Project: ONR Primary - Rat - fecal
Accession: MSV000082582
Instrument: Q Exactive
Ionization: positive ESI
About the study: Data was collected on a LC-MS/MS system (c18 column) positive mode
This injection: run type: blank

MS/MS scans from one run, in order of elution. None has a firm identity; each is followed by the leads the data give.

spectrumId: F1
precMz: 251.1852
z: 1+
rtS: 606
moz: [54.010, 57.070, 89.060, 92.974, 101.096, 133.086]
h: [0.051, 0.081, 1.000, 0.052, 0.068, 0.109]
Likely Tetraethyleneglycol monobutyl ether, CCCCOCCOCCOCCOCCO or a close isomer (C12H26O5, [M+H]+). Class: Organooxygen compounds. Estimated probability 0.80.
Possible structures for C12H26O5 [M+H]+ (probability): 0.48 Tetraethyleneglycol monobutyl ether, CCCCOCCOCCOCCOCCO; 0.52 something else
Peaks: m/z 133.086 C6H13O3+ loss of C6H14O2; m/z 101.096 C6H13O+ loss of C6H14O4; m/z 89.060 C4H9O2+ loss of C8H18O3; m/z 57.070 C4H9+ loss of C8H18O5

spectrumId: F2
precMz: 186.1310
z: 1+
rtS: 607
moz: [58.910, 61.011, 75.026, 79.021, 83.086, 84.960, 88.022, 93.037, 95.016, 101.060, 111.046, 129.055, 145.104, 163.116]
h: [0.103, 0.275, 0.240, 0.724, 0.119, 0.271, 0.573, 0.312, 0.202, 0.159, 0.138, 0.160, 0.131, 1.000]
No formula scored well. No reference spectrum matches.

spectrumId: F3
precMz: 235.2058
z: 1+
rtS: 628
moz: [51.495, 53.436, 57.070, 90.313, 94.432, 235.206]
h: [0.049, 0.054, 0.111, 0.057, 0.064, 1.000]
The ion is C16H27O+. A better scan would help confirm this.

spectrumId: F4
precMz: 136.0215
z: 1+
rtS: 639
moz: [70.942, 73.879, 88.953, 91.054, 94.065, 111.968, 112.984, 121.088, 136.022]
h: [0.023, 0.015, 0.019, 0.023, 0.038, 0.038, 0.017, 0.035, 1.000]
Best ion formula, uncertain: C7H6NS+.

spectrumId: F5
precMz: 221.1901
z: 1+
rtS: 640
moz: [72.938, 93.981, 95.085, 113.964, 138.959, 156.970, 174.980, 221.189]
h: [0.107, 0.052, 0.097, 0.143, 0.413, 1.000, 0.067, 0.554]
Likely inorganic or metal-containing ion. Estimated probability 0.80.

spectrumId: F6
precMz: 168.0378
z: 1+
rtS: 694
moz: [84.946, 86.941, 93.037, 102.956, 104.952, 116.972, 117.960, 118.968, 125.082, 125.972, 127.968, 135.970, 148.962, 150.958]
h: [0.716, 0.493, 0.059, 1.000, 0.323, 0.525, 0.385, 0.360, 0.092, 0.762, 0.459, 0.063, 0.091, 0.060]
Likely inorganic or metal-containing ion. Estimated probability 0.80.

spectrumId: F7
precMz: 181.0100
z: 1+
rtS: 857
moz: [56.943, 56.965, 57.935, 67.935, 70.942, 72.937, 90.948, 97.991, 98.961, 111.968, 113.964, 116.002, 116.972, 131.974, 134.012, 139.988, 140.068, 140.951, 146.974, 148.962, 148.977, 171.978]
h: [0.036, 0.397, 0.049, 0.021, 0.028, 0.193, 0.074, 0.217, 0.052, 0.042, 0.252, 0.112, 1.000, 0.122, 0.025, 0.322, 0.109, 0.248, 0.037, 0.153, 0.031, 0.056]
Likely inorganic or metal-containing ion. Estimated probability 0.80.
